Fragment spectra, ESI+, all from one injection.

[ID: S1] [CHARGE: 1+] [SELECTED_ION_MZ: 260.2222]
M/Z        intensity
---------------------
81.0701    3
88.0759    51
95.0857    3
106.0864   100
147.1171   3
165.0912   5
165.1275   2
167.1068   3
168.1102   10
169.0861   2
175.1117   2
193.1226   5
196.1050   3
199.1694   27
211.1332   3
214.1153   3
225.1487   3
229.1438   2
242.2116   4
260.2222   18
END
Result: Likely N,N-bis(2-hydroxyethyl)decanamide, CCCCCCCCCC(=O)N(CCO)CCO (C14H29NO3, [M+H]+). Class: Fatty Acyls. RT = 489 s.
Ranked candidates for C14H29NO3 [M+H]+: N,N-bis(2-hydroxyethyl)decanamide, CCCCCCCCCC(=O)N(CCO)CCO 75%; not listed 25%
Peaks: 88.0759 C4H10NO+; 106.0864 C4H12NO2+ from *N(CCO)CCO; 199.1694 C12H23O2+ (loss of C2H7NO); 260.2222 C14H30NO3+ (precursor)

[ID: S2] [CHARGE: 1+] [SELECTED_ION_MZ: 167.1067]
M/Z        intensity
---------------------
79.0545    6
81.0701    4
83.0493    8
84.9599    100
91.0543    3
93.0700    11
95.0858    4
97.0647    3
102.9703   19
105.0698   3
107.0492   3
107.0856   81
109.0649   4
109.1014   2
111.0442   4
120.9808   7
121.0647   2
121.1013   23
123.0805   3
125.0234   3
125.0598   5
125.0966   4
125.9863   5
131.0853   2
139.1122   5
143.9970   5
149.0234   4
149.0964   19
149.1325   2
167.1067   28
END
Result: Ion formula C10H15O2+; adduct and structure open. RT = 496 s.
Peaks: 79.0545 C6H7+ (loss of C4H8O2); 83.0493 C5H7O+ (loss of C5H8O); 93.0700 C7H9+ (loss of C3H6O2); 107.0856 C8H11+ (loss of C2H4O2); 111.0442 C6H7O2+ (loss of C4H8); 121.1013 C9H13+ (loss of CH2O2); 125.0598 C7H9O2+ (loss of C3H6); 125.0966 C8H13O+ (loss of C2H2O); 139.1122 C9H15O+ (loss of CO); 149.0964 C10H13O+ (loss of H2O); 167.1067 C10H15O2+ (precursor)

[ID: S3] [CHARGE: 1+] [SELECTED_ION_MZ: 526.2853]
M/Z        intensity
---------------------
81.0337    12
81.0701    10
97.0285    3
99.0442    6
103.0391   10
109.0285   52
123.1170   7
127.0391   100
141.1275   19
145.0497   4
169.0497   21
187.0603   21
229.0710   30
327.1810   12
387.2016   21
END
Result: By mass alone: 169.0497 C8H9O4+, 141.1275 C9H17O+, 127.0391 C6H7O3+, 123.1170 C9H15+, 109.0285 C6H5O2+, 103.0391 C4H7O3+, 99.0442 C5H7O2+, 81.0701 C6H9+, 81.0337 C5H5O+. No confident formula. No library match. RT = 500 s

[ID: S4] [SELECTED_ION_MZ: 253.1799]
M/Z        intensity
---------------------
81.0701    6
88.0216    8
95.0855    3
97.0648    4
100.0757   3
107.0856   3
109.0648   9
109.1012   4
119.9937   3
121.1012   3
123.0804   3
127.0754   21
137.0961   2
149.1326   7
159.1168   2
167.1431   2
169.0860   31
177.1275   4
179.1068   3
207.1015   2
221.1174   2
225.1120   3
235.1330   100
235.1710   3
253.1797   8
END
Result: Ion formula C15H25O3+; adduct and structure open. Some main peaks are unassigned, so the spectrum may be mixed. RT = 502 s

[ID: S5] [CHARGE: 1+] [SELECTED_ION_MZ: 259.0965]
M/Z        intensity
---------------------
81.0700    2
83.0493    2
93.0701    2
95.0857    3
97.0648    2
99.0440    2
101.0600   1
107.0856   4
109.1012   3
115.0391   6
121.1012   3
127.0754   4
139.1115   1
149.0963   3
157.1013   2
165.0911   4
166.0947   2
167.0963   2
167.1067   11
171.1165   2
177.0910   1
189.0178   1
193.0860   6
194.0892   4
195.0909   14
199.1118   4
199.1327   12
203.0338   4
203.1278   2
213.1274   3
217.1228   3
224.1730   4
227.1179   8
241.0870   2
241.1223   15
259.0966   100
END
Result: Neutral losses: H2O to 241.0870, C4H8 to 203.0338. By mass alone: 171.1165 C13H15+, 165.0911 C10H13O2+, 157.1013 C12H13+, 149.0963 C10H13O+, 127.0754 C7H11O2+, 121.1012 C9H13+, 115.0391 C5H7O3+, 107.0856 C8H11+, 101.0600 C5H9O2+, 99.0440 C5H7O2+, 97.0648 C6H9O+, 95.0857 C7H11+, 93.0701 C7H9+, 83.0493 C5H7O+, 81.0700 C6H9+. No confident formula. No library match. RT = 503 s

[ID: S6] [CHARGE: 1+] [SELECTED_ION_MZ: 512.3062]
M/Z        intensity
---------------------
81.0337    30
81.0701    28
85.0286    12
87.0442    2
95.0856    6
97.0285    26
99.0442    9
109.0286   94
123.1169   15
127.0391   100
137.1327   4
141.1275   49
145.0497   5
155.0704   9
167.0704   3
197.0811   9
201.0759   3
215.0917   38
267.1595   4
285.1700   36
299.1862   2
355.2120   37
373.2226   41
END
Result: By mass alone: 155.0704 C8H11O3+, 141.1275 C9H17O+, 127.0391 C6H7O3+, 123.1169 C9H15+, 109.0286 C6H5O2+, 99.0442 C5H7O2+, 97.0285 C5H5O2+, 95.0856 C7H11+, 85.0286 C4H5O2+, 81.0701 C6H9+, 81.0337 C5H5O+. No confident formula. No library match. RT = 509 s

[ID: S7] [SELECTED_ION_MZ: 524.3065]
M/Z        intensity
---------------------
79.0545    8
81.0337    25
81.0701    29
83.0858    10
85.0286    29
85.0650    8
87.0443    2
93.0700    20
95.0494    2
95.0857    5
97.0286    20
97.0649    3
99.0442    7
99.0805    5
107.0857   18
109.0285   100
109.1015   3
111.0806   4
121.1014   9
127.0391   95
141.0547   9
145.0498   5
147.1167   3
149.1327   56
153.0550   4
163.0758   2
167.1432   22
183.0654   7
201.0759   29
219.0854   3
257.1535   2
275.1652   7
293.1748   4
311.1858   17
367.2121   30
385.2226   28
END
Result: Ion formula probably C24H46NO11+. RT = 519 s.
Peaks: 79.0545 C6H7+; 81.0337 C5H5O+; 81.0701 C6H9+; 83.0858 C6H11+; 85.0286 C4H5O2+; 85.0650 C5H9O+; 93.0700 C7H9+; 95.0857 C7H11+; 97.0286 C5H5O2+; 99.0442 C5H7O2+; 99.0805 C6H11O+; 107.0857 C8H11+; 109.0285 C6H5O2+; 121.1014 C9H13+; 127.0391 C6H7O3+; 141.0547 C7H9O3+; 145.0498 C6H9O4+; 149.1327 C11H17+; 167.1432 C11H19O+; 183.0654 C9H11O4+; 201.0759 C9H13O5+; 275.1652 C17H23O3+

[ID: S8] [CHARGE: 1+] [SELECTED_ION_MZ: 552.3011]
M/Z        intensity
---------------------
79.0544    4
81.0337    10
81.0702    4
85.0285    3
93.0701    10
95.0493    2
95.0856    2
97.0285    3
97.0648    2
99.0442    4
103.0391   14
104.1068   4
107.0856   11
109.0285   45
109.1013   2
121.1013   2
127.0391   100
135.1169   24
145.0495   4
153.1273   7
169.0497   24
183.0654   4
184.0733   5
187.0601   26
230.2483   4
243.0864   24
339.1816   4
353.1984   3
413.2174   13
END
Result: Ion formula probably C25H46NO12+. RT = 529 s.
Peaks: 79.0544 C6H7+; 81.0337 C5H5O+; 93.0701 C7H9+; 99.0442 C5H7O2+; 103.0391 C4H7O3+; 107.0856 C8H11+; 109.0285 C6H5O2+; 127.0391 C6H7O3+; 135.1169 C10H15+; 153.1273 C10H17O+; 169.0497 C8H9O4+; 187.0601 C8H11O5+; 230.2483 C14H32NO+; 243.0864 C11H15O6+

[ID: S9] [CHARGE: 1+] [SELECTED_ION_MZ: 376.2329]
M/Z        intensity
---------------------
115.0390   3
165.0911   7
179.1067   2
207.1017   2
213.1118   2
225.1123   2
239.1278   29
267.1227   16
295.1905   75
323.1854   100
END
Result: Ion formula probably C18H34NO7+. RT = 536 s.
Peaks: 165.0911 C10H13O2+; 295.1905 C17H27O4+ (loss of CH7NO3); 323.1854 C18H27O5+ (loss of 2 H2O + NH3)

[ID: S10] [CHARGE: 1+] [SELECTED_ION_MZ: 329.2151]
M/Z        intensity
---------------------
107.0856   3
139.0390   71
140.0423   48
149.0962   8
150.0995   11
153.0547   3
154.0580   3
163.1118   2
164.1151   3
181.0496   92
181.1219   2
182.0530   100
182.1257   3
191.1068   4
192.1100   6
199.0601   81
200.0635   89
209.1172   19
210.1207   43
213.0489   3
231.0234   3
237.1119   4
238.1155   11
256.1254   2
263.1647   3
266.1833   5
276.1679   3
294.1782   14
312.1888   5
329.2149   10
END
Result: Ion formula probably C18H33O3S+. The call may need more than this one scan. Some main peaks are unassigned, so the spectrum may be mixed. RT = 547 s

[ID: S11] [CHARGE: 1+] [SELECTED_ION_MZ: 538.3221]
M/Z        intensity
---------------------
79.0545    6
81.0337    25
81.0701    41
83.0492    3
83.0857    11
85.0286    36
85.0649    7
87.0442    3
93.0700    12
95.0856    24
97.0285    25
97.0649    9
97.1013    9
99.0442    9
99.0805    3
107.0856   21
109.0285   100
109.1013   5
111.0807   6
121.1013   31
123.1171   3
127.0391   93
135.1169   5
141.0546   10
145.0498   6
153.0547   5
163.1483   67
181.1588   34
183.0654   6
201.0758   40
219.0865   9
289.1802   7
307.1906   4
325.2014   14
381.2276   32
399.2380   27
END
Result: Ion formula probably C25H48NO11+. RT = 554 s.
Peaks: 79.0545 C6H7+; 81.0337 C5H5O+; 81.0701 C6H9+; 83.0857 C6H11+; 85.0286 C4H5O2+; 85.0649 C5H9O+; 93.0700 C7H9+; 95.0856 C7H11+; 97.0285 C5H5O2+; 97.0649 C6H9O+; 97.1013 C7H13+; 99.0442 C5H7O2+; 107.0856 C8H11+; 109.0285 C6H5O2+; 109.1013 C8H13+; 111.0807 C7H11O+; 121.1013 C9H13+; 127.0391 C6H7O3+; 135.1169 C10H15+; 141.0546 C7H9O3+; 145.0498 C6H9O4+; 153.0547 C8H9O3+; 163.1483 C12H19+; 181.1588 C12H21O+; 183.0654 C9H11O4+; 201.0758 C9H13O5+; 219.0865 C9H15O6+; 289.1802 C18H25O3+

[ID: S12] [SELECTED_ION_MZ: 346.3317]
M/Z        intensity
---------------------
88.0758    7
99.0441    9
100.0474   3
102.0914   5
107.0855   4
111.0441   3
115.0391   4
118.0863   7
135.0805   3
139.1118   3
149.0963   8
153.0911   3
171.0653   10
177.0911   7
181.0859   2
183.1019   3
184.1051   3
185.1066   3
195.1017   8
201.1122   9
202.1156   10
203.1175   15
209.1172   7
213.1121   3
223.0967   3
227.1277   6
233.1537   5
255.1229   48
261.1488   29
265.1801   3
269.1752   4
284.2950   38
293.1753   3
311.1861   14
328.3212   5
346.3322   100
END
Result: Ion formula probably C20H44NO3+. RT = 559 s

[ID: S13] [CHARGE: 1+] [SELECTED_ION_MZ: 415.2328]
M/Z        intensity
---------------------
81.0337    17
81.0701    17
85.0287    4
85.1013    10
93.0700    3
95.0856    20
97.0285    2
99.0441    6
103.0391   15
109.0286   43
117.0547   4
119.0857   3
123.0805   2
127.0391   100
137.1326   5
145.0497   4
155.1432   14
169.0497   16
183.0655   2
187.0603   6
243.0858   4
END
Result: Ion formula probably C21H35O8+. RT = 563 s.
Peaks: 81.0337 C5H5O+; 81.0701 C6H9+; 85.1013 C6H13+; 95.0856 C7H11+; 99.0441 C5H7O2+; 103.0391 C4H7O3+; 109.0286 C6H5O2+; 127.0391 C6H7O3+; 137.1326 C10H17+; 155.1432 C10H19O+; 169.0497 C8H9O4+; 187.0603 C8H11O5+; 243.0858 C11H15O6+

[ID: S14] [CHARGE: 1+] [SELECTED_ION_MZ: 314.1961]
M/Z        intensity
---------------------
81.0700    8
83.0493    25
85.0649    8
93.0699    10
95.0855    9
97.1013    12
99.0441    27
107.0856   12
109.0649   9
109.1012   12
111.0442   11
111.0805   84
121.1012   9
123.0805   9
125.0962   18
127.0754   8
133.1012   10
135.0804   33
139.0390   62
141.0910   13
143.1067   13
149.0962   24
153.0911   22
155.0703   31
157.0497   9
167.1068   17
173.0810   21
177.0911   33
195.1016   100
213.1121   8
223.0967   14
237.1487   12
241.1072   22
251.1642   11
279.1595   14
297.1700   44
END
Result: Ion formula probably C16H28NO5+. RT = 572 s.
Peaks: 81.0700 C6H9+; 83.0493 C5H7O+; 85.0649 C5H9O+; 93.0699 C7H9+; 95.0855 C7H11+; 97.1013 C7H13+; 99.0441 C5H7O2+; 107.0856 C8H11+; 109.0649 C7H9O+; 109.1012 C8H13+; 111.0442 C6H7O2+; 111.0805 C7H11O+; 121.1012 C9H13+; 123.0805 C8H11O+; 125.0962 C8H13O+; 127.0754 C7H11O2+; 133.1012 C10H13+; 135.0804 C9H11O+; 139.0390 C7H7O3+; 141.0910 C8H13O2+; 143.1067 C8H15O2+; 149.0962 C10H13O+; 153.0911 C9H13O2+; 155.0703 C8H11O3+; 157.0497 C7H9O4+; 167.1068 C10H15O2+; 173.0810 C8H13O4+; 195.1016 C11H15O3+; 213.1121 C11H17O4+; 237.1487 C14H21O3+ (loss of C2H7NO2); 241.1072 C12H17O5+ (loss of C4H11N); 251.1642 C15H23O3+ (loss of CH5NO2); 279.1595 C16H23O4+ (loss of H2O + NH3); 297.1700 C16H25O5+ (loss of NH3)

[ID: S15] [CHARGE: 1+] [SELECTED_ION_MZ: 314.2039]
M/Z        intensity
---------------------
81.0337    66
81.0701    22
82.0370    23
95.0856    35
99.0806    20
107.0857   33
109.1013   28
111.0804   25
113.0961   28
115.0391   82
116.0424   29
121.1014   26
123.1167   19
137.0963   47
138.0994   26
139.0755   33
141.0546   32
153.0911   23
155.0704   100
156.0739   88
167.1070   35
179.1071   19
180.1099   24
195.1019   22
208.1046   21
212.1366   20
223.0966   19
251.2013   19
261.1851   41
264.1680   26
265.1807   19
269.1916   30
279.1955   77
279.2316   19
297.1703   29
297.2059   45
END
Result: By mass alone: 113.0961 C7H13O+, 111.0804 C7H11O+, 109.1013 C8H13+, 107.0857 C8H11+, 99.0806 C6H11O+, 95.0856 C7H11+, 81.0701 C6H9+, 81.0337 C5H5O+. No confident formula. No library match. RT = 581 s

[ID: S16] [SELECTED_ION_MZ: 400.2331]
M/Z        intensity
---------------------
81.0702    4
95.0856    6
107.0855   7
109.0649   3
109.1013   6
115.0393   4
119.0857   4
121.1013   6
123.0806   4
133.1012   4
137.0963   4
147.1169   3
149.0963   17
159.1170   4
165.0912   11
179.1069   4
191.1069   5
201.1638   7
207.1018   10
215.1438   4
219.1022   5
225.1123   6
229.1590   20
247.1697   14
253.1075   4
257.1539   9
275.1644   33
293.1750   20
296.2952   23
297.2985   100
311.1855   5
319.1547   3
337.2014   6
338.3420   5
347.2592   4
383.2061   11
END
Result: Ion formula probably C20H34NO7+. Some main peaks are unassigned, so the spectrum may be mixed. RT = 598 s

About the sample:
Source given for the study: Ocean Environmental Samples
Mass spectrometer: Q Exactive
Study design: Environmental ocean samples from a plumes and blooms study were profiled by untargeted LC-MS on a Q Exactive. Domoic acid and related standards are included as reference compounds.
Method: Q Exactive LC-MS
Project: 220420 PlumesBlooms EnvMetabOrbi
